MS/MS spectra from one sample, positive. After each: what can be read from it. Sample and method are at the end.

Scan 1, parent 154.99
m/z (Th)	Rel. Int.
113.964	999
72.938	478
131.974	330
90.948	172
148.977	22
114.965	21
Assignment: Likely inorganic or metal-containing ion. Eluted at 3.8 min.

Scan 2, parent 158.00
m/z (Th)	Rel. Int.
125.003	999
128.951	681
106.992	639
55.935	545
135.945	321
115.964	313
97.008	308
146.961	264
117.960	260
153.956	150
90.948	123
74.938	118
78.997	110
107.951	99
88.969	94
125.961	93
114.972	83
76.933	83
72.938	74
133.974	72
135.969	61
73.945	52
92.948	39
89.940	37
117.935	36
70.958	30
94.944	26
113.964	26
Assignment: Likely inorganic or metal-containing ion. Eluted at 3.8 min.

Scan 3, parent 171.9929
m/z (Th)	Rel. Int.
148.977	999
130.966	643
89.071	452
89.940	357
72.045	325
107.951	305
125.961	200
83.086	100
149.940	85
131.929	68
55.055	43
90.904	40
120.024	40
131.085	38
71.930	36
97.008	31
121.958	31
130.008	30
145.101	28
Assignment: Likely inorganic or metal-containing ion. Eluted at 3.9 min.

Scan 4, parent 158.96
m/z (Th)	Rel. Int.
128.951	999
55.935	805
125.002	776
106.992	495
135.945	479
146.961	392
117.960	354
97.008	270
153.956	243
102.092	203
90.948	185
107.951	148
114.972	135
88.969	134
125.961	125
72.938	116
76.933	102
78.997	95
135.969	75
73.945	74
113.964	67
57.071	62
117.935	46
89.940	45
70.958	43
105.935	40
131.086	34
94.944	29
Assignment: Likely inorganic or metal-containing ion. Eluted at 3.9 min.

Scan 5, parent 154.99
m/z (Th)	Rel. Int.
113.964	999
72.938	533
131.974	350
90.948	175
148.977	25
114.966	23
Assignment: Likely inorganic or metal-containing ion. Eluted at 3.9 min.

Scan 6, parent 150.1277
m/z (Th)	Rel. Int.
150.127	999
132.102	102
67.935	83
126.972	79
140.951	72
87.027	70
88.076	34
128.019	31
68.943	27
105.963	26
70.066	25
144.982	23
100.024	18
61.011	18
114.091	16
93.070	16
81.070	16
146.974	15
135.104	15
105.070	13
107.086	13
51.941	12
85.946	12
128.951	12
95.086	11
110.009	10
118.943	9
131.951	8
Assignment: Small ions: 107.086 C8H11+, 105.070 C8H9+, 95.086 C7H11+, 93.070 C7H9+, 81.070 C6H9+. Formula: undetermined. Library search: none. Eluted at 3.9 min.

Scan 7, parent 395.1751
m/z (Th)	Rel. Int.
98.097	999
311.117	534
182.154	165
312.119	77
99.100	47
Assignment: Small ions: 98.097 C6H12N+. Formula: undetermined. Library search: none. Eluted at 3.9 min.

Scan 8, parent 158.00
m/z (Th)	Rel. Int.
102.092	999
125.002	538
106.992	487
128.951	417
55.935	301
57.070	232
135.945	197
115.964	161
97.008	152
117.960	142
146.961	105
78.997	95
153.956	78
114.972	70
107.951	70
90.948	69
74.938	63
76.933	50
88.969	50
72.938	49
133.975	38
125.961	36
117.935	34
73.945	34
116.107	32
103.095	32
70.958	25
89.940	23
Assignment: Likely inorganic or metal-containing ion. This scan alone may not settle the call. Eluted at 3.9 min.

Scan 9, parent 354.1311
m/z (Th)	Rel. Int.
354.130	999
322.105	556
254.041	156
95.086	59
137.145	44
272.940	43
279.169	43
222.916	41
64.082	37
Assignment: Small ions: 95.086 C7H11+. Formula: undetermined. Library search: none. Eluted at 3.9 min.

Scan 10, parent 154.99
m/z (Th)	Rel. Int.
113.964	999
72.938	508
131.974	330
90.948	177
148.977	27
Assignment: Likely inorganic or metal-containing ion. Eluted at 3.9 min.

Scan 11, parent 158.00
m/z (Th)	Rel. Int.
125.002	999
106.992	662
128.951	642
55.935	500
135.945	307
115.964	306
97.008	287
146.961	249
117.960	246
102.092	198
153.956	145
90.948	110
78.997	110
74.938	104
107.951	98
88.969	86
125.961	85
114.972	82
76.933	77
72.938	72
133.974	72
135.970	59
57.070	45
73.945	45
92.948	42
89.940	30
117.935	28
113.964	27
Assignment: Likely inorganic or metal-containing ion. Eluted at 4.0 min.

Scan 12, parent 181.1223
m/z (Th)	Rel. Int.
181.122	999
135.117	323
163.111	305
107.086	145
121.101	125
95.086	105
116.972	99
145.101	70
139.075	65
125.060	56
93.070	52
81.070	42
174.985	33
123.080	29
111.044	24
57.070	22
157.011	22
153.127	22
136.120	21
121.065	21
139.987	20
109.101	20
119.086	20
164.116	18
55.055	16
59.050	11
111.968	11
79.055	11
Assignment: Small ions: 163.111 C11H15O+, 153.127 C10H17O+, 135.117 C10H15+, 125.060 C7H9O2+, 123.080 C8H11O+, 121.065 C8H9O+, 119.086 C9H11+, 111.044 C6H7O2+, 109.101 C8H13+, 107.086 C8H11+, 95.086 C7H11+, 93.070 C7H9+, 81.070 C6H9+. Formula: undetermined. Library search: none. Eluted at 4.0 min.

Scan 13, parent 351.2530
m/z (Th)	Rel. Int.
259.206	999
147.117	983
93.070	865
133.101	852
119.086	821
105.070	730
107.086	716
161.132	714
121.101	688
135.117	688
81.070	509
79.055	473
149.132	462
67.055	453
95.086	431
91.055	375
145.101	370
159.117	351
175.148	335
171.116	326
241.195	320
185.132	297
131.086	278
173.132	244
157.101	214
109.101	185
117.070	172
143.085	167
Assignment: Small ions: 173.132 C13H17+, 161.132 C12H17+, 159.117 C12H15+, 147.117 C11H15+, 145.101 C11H13+, 135.117 C10H15+, 133.101 C10H13+, 131.086 C10H11+, 119.086 C9H11+, 117.070 C9H9+, 109.101 C8H13+, 107.086 C8H11+, 105.070 C8H9+, 95.086 C7H11+, 93.070 C7H9+, 91.055 C7H7+, 81.070 C6H9+, 79.055 C6H7+. Commonly read as 91.055 (benzyl or tropylium), though other structures fit. Formula: undetermined. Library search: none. Eluted at 4.0 min.

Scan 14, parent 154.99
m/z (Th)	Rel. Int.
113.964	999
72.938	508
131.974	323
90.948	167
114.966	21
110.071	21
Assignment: Likely inorganic or metal-containing ion. Eluted at 4.0 min.

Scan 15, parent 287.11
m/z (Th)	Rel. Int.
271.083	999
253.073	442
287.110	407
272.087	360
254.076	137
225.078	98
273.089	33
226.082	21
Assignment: Tentatively 2-hydroxy-1,3-dimethoxy-10-methylacridin-9-one, COc1cc2c(c(OC)c1O)c(=O)c1ccccc1n2C or a related isomer (C16H15NO4, [M+H]+). What was isolated is the M+1 isotope of that ion. Eluted at 4.0 min.

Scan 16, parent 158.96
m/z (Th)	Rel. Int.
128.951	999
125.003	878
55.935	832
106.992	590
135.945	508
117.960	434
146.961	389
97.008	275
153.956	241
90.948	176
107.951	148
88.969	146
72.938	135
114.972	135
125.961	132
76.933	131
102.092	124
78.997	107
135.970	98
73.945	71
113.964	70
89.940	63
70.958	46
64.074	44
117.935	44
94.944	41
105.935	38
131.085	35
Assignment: Likely inorganic or metal-containing ion. Eluted at 4.0 min.

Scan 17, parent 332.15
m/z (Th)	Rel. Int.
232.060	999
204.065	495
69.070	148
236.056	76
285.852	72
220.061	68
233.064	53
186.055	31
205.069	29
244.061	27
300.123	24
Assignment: Small ions: 69.070 C5H9+. Formula: undetermined. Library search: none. Eluted at 4.0 min.

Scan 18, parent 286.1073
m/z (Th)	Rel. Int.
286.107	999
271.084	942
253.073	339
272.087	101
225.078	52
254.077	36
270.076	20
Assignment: Formula: undetermined. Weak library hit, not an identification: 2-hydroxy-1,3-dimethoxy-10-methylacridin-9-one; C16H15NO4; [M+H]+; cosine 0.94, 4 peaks. Eluted at 4.1 min.

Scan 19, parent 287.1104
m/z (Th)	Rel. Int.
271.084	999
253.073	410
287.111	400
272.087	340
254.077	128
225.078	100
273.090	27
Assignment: Tentatively 2-hydroxy-1,3-dimethoxy-10-methylacridin-9-one, COc1cc2c(c(OC)c1O)c(=O)c1ccccc1n2C or a related isomer (C16H15NO4, [M+H]+). What was isolated is the M+1 isotope of that ion. Eluted at 4.1 min.

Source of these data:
Organism or sample type: Euphorbiaceae
Instrument: Q-Exactive Plus
Preparation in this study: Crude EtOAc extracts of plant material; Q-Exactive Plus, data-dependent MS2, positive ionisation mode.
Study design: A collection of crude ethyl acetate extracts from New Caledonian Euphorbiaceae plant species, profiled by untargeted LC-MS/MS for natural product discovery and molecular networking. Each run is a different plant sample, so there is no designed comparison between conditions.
Material: plant crude extract
Method: Q-Exactive Plus, ddMS2, positive mode
Extract: ethyl acetate
Setting: New Caledonia
Project: New Caledonian Euphorbiaceae part1
Keywords: euphorbiaceae, new-caledonia
Accession: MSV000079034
